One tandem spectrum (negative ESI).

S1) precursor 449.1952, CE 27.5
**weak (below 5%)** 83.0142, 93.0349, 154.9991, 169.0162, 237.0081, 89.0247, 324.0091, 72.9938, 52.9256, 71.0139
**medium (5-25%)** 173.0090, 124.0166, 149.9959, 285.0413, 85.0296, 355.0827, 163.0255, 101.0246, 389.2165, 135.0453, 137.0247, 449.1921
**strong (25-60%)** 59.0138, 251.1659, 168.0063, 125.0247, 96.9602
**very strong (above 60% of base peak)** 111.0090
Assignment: Low-mass fragments fit 125.0247 C6H5O3-, 111.0090 C5H3O3-, 101.0246 C4H5O3-, 85.0296 C4H5O2-, 59.0138 C2H3O2-. Tentative formulas, best first: C27H29O6- 0.23.

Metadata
Species named by the depositors: Cercis glabra
Mass spectrometer: Q Exactive
Dataset: Reference metabolome of Cercis glabra, several tissues, redundant spectra removed
